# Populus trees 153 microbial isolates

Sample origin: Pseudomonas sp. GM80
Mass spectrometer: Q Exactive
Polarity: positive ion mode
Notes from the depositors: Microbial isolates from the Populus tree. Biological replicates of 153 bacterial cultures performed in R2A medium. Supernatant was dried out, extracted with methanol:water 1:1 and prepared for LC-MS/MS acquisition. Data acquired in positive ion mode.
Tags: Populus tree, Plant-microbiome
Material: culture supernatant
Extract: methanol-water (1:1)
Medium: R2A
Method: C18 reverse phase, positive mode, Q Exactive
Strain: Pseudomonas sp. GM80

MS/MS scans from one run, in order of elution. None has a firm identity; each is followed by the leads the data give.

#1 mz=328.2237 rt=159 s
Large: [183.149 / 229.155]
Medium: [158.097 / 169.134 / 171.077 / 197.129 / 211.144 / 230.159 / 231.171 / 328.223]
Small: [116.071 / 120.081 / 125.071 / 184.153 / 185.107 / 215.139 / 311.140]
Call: C16H30N3O4+; most likely C16H29N3O4 as [M+H]+. No structure assigned.
Candidates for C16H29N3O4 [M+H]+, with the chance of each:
  Diprotin B, CC(C)CC(NC(=O)C1CCCN1C(=O)C(N)C(C)C)C(=O)O: 19%
  CCC(C)C(NC(=O)C1CCCN1C(=O)C(N)C(C)C)C(=O)O: 9%
  other: 72%
Assigned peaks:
  158.097 = C11H12N+
  169.134 = C9H17N2O+
  171.077 = C7H11N2O3+
  183.149 = C10H19N2O+
  197.129 = C10H17N2O2+
  211.144 = C11H19N2O2+
  229.155 = C11H21N2O3+ loss of C5H9NO
  231.171 = C11H23N2O3+ loss of C5H7NO
  328.223 = C16H30N3O4+ precursor

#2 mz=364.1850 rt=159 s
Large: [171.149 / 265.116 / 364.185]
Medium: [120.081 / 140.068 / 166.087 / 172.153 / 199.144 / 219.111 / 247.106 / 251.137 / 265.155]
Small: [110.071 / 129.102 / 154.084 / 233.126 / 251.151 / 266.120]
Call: C16H27N3NaO5+; most likely C16H27N3O5 as [M+Na]+. No structure assigned.
Assigned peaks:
  140.068 = C5H11NNaO2+
  154.084 = C6H13NNaO2+
  166.087 = C9H12NO2+
  171.149 = C9H19N2O+
  199.144 = C10H19N2O2+
  219.111 = C10H16N2NaO2+
  247.106 = C11H16N2NaO3+
  251.137 = C11H20N2NaO3+
  265.116 = C11H18N2NaO4+ loss of C5H9NO
  265.155 = C14H21N2O3+ loss of C2H6NNaO2
  364.185 = C16H27N3NaO5+ precursor

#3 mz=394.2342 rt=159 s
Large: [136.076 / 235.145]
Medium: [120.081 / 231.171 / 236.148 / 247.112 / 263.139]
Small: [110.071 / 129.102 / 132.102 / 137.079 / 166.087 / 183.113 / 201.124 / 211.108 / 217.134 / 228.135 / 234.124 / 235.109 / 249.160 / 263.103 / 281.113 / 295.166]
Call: Tentatively Tyr-Val-Ile, CCC(C)C(NC(=O)C(NC(=O)C(N)Cc1ccc(O)cc1)C(C)C)C(=O)O or a related isomer (C20H31N3O5, [M+H]+).
Candidates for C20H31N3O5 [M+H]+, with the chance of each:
  Tyr-Val-Leu, CC(C)CC(NC(=O)C(NC(=O)C(N)Cc1ccc(O)cc1)C(C)C)C(=O)O: 11%
  Tyr-Val-Ile, CCC(C)C(NC(=O)C(NC(=O)C(N)Cc1ccc(O)cc1)C(C)C)C(=O)O: 7%
  other: 82%
Assigned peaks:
  166.087 = C9H12NO2+
  231.171 = C11H23N2O3+
  235.145 = C13H19N2O2+
  247.112 = C18H15O+
  263.139 = C14H19N2O3+

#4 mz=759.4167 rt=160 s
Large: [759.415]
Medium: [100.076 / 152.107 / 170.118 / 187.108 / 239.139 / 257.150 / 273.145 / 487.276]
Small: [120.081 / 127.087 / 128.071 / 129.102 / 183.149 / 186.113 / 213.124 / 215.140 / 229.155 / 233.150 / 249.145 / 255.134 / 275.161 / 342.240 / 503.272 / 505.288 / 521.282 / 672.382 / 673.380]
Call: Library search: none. No formula scored well. Fragments with one fitting formula: 170.118 C9H16NO2+, 152.107 C9H14NO+, 128.071 C6H10NO2+, 127.087 C6H11N2O+, 100.076 C5H10NO+.

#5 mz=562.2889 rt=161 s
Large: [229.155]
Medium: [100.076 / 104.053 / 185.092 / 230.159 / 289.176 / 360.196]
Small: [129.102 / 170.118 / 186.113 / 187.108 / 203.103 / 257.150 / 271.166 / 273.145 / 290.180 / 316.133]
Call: C24H44N5O8S+; most likely C24H43N5O8S as [M+H]+. No structure assigned.
Assigned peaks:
  100.076 = C5H10NO+
  104.053 = C4H10NS+
  185.092 = C8H13N2O3+
  203.103 = C8H15N2O4+
  229.155 = C11H21N2O3+
  289.176 = C13H25N2O5+
  360.196 = C16H30N3O4S+

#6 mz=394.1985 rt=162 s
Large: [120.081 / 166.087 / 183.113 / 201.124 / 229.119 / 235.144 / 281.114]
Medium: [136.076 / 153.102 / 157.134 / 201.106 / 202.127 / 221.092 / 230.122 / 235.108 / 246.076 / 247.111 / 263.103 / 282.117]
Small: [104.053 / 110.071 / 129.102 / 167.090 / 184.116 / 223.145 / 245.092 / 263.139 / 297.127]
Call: Tentatively Leu-Asp-Phe, CC(C)CC(N)C(=O)NC(CC(=O)O)C(=O)NC(Cc1ccccc1)C(=O)O or a related isomer (C19H27N3O6, [M+H]+).
Assigned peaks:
  110.071 = C5H8N3+
  153.102 = C8H13N2O+
  157.134 = C8H17N2O+
  166.087 = C9H12NO2+
  183.113 = C9H15N2O2+
  201.124 = C9H17N2O3+
  221.092 = C11H13N2O3+
  223.145 = C12H19N2O2+
  229.119 = C10H17N2O4+
  235.108 = C12H15N2O3+
  235.144 = C13H19N2O2+
  245.092 = C13H13N2O3+
  246.076 = C13H12NO4+
  247.111 = C18H15O+
  263.103 = C13H15N2O4+
  263.139 = C14H19N2O3+
  281.114 = C13H17N2O5+

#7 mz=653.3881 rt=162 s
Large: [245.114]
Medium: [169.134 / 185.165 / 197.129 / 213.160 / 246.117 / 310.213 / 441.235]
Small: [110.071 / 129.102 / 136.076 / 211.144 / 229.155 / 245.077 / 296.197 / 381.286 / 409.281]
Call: Tentatively CC(C)CC(NC(=O)C(N)C(C)C)C(=O)N1CCCC1C(=O)NC(C(=O)N1CCCC1C(=O)NC(CCC(=O)O)C(=O)O)C(C)C or a related isomer (C31H52N6O9, [M+H]+).
Candidates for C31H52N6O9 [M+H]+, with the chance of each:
  CC(C)CC(NC(=O)C(N)C(C)C)C(=O)N1CCCC1C(=O)NC(C(=O)N1CCCC1C(=O)NC(CCC(=O)O)C(=O)O)C(C)C: 57%
  other: 43%
Assigned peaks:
  169.134 = C9H17N2O+
  185.165 = C10H21N2O+
  197.129 = C10H17N2O2+
  213.160 = C11H21N2O2+
  245.114 = C10H17N2O5+
  310.213 = C16H28N3O3+
  441.235 = C20H33N4O7+

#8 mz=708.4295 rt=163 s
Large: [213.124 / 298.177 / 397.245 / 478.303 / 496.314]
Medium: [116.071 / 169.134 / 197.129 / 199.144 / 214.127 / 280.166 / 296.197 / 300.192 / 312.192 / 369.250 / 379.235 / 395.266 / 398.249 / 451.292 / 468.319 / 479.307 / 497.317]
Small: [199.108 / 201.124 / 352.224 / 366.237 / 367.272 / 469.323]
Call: [M+H]+ of C34H57N7O9; probably CC(C)C(NC(=O)C(NC(=O)C1CCCN1C(=O)C(N)C(C)O)C(C)C)C(=O)NC(C(=O)N1CCCC1C(=O)N1CCCC1C(=O)O)C(C)C or a near isomer.
Candidates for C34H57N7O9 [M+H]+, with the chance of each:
  CC(C)C(NC(=O)C(NC(=O)C1CCCN1C(=O)C(N)C(C)O)C(C)C)C(=O)NC(C(=O)N1CCCC1C(=O)N1CCCC1C(=O)O)C(C)C: 80%
  other: 20%
Assigned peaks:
  116.071 = C5H10NO2+
  169.134 = C9H17N2O+
  197.129 = C10H17N2O2+
  199.108 = C9H15N2O3+
  199.144 = C10H19N2O2+
  201.124 = C9H17N2O3+
  213.124 = C10H17N2O3+
  280.166 = C14H22N3O3+
  296.197 = C15H26N3O3+
  300.192 = C14H26N3O4+
  369.250 = C18H33N4O4+
  379.235 = C19H31N4O4+
  395.266 = C20H35N4O4+
  397.245 = C19H33N4O5+
  496.314 = C24H42N5O6+

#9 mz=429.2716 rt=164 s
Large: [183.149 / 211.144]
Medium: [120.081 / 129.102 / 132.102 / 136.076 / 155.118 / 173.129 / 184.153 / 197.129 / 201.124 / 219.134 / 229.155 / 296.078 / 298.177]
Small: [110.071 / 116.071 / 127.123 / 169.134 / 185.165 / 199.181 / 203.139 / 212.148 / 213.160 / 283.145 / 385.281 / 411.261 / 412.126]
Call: Ion formula probably C20H37N4O6+.
Assigned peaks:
  132.102 = C6H14NO2+
  155.118 = C8H15N2O+
  173.129 = C8H17N2O2+
  183.149 = C10H19N2O+
  197.129 = C10H17N2O2+
  201.124 = C9H17N2O3+
  211.144 = C11H19N2O2+
  213.160 = C11H21N2O2+
  219.134 = C9H19N2O4+
  229.155 = C11H21N2O3+
  298.177 = C14H24N3O4+
  385.281 = C19H37N4O4+ loss of CO2

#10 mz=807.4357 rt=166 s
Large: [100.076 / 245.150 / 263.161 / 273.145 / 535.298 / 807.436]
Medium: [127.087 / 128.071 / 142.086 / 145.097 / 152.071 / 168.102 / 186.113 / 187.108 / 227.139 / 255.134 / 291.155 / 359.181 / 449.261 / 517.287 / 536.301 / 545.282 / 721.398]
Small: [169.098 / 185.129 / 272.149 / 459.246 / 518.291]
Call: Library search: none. No formula scored well. Fragments with one fitting formula: 169.098 C8H13N2O2+, 168.102 C9H14NO2+, 152.071 C8H10NO2+, 145.097 C6H13N2O2+, 142.086 C7H12NO2+, 128.071 C6H10NO2+, 127.087 C6H11N2O+, 100.076 C5H10NO+.

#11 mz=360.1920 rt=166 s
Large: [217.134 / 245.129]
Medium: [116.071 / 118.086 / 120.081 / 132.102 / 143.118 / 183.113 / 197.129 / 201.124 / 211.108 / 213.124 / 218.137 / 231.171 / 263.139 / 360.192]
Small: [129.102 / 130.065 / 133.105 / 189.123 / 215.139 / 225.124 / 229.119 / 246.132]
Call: Tentatively Pro-Phe-Pro, O=C(NC(Cc1ccccc1)C(=O)N1CCCC1C(=O)O)C1CCCN1 or a related isomer (C19H25N3O4, [M+H]+).
Candidates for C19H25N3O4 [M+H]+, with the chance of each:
  Pro-Phe-Pro, O=C(NC(Cc1ccccc1)C(=O)N1CCCC1C(=O)O)C1CCCN1: 28%
  Phe-Pro-Pro, NC(Cc1ccccc1)C(=O)N1CCCC1C(=O)N1CCCC1C(=O)O: 22%
  other: 50%
Assigned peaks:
  116.071 = C5H10NO2+
  118.086 = C5H12NO2+
  132.102 = C6H14NO2+
  143.118 = C7H15N2O+
  183.113 = C9H15N2O2+
  197.129 = C10H17N2O2+
  201.124 = C9H17N2O3+
  211.108 = C10H15N2O3+
  213.124 = C10H17N2O3+
  215.139 = C10H19N2O3+
  217.134 = C13H17N2O+
  229.119 = C10H17N2O4+
  245.129 = C14H17N2O2+
  263.139 = C14H19N2O3+ loss of C5H7NO
  360.192 = C19H26N3O4+ precursor

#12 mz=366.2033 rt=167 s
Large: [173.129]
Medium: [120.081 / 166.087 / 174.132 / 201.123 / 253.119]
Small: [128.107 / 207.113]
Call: Tentatively Thr-Val-Phe, CC(C)C(NC(=O)C(N)C(C)O)C(=O)NC(Cc1ccccc1)C(=O)O or a related isomer (C18H27N3O5, [M+H]+). Likely class: Polypeptides.
Candidates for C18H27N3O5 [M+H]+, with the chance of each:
  Thr-Val-Phe, CC(C)C(NC(=O)C(N)C(C)O)C(=O)NC(Cc1ccccc1)C(=O)O: 48%
  other: 52%
Assigned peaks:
  166.087 = C9H12NO2+
  173.129 = C8H17N2O2+
  201.123 = C9H17N2O3+
  253.119 = C12H17N2O4+

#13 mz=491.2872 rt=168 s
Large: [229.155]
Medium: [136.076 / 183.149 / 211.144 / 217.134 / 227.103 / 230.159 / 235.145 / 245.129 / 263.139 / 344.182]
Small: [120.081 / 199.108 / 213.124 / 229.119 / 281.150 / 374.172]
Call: Ion formula probably C25H39N4O6+.
Assigned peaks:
  183.149 = C10H19N2O+
  211.144 = C11H19N2O2+
  217.134 = C13H17N2O+
  227.103 = C10H15N2O4+
  229.119 = C10H17N2O4+
  229.155 = C11H21N2O3+
  235.145 = C13H19N2O2+
  245.129 = C14H17N2O2+
  263.139 = C14H19N2O3+
  344.182 = C15H26N3O6+

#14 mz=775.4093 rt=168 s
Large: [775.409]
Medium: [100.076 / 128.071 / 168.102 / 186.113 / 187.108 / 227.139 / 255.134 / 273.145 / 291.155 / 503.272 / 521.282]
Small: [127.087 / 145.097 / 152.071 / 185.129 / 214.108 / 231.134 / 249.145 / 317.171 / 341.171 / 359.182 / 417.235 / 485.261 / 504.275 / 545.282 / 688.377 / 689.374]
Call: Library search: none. No formula scored well. Fragments with one fitting formula: 152.071 C8H10NO2+, 145.097 C6H13N2O2+, 128.071 C6H10NO2+, 127.087 C6H11N2O+, 100.076 C5H10NO+.

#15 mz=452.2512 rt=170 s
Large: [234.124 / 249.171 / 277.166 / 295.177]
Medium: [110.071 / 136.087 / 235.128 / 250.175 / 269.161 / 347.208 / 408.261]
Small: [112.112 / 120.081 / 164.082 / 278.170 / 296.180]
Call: Ion formula probably C21H34N5O6+.
Assigned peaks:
  110.071 = C5H8N3+
  234.124 = C12H16N3O2+
  249.171 = C13H21N4O+
  269.161 = C12H21N4O3+
  277.166 = C14H21N4O2+
  295.177 = C14H23N4O3+
  347.208 = C18H27N4O3+
  408.261 = C20H34N5O4+ loss of CO2

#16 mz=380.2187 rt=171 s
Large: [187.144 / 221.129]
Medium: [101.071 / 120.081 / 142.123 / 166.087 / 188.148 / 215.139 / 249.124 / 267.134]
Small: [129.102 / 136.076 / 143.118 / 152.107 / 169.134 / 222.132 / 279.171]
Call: Tentatively Thr-Leu-Phe, CC(C)CC(NC(=O)C(N)C(C)O)C(=O)NC(Cc1ccccc1)C(=O)O or a related isomer (C19H29N3O5, [M+H]+).
Candidates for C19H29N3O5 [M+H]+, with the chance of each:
  Thr-Leu-Phe, CC(C)CC(NC(=O)C(N)C(C)O)C(=O)NC(Cc1ccccc1)C(=O)O: 17%
  Thr-Ile-Phe, CCC(C)C(NC(=O)C(N)C(C)O)C(=O)NC(Cc1ccccc1)C(=O)O: 8%
  other: 75%
Assigned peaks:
  101.071 = C4H9N2O+
  142.123 = C8H16NO+
  166.087 = C9H12NO2+
  187.144 = C9H19N2O2+
  215.139 = C10H19N2O3+
  221.129 = C12H17N2O2+
  249.124 = C13H17N2O3+
  267.134 = C13H19N2O4+

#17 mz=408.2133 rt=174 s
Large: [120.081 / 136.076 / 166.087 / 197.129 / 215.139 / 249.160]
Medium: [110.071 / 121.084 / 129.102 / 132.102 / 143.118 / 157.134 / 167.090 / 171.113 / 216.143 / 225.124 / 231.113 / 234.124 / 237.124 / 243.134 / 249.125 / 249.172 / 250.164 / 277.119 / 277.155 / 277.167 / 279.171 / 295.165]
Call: Tentatively Glu-Leu-Phe, CC(C)CC(NC(=O)C(N)CCC(=O)O)C(=O)NC(Cc1ccccc1)C(=O)O or a related isomer (C20H29N3O6, [M+H]+).
Candidates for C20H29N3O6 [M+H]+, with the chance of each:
  Glu-Leu-Phe, CC(C)CC(NC(=O)C(N)CCC(=O)O)C(=O)NC(Cc1ccccc1)C(=O)O: 27%
  other: 73%
Assigned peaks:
  110.071 = C5H8N3+
  132.102 = C6H14NO2+
  143.118 = C7H15N2O+
  157.134 = C8H17N2O+
  166.087 = C9H12NO2+
  171.113 = C8H15N2O2+
  197.129 = C10H17N2O2+
  215.139 = C10H19N2O3+
  225.124 = C11H17N2O3+
  231.113 = C13H15N2O2+
  234.124 = C12H16N3O2+
  237.124 = C12H17N2O3+
  243.134 = C11H19N2O4+
  249.160 = C14H21N2O2+
  249.172 = C15H23NO2+•
  277.119 = C14H17N2O4+
  277.155 = C15H21N2O3+
  279.171 = C15H23N2O3+
  295.165 = C15H23N2O4+

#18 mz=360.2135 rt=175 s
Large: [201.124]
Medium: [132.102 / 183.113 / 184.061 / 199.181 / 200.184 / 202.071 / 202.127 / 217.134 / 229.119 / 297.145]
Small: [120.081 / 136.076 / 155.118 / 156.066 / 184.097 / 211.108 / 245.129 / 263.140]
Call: C16H30N3O6+; most likely C16H29N3O6 as [M+H]+. No structure assigned. A better scan would help confirm this.
Assigned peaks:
  132.102 = C6H14NO2+
  183.113 = C9H15N2O2+
  184.061 = C8H10NO4+
  199.181 = C11H23N2O+
  201.124 = C9H17N2O3+
  202.071 = C8H12NO5+
  217.134 = C13H17N2O+
  229.119 = C10H17N2O4+
  263.140 = C14H19N2O3+ loss of C2H11NO3
  297.145 = C14H21N2O5+ loss of C2H9NO

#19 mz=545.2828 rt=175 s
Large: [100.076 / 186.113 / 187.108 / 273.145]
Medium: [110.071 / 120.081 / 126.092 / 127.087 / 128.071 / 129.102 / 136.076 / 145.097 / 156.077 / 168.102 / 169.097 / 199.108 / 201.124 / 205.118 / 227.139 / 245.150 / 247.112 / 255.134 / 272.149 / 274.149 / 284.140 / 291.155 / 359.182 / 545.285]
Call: The ion at 273.145 would be the monomer if this is a proton-bound dimer. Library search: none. Ranked ion formulas (unconfirmed): C24H41N4O10+ 0.12. Fragments with one fitting formula: 169.097 C8H13N2O2+, 156.077 C6H10N3O2+, 145.097 C6H13N2O2+, 128.071 C6H10NO2+, 127.087 C6H11N2O+, 126.092 C7H12NO+, 110.071 C5H8N3+, 100.076 C5H10NO+.
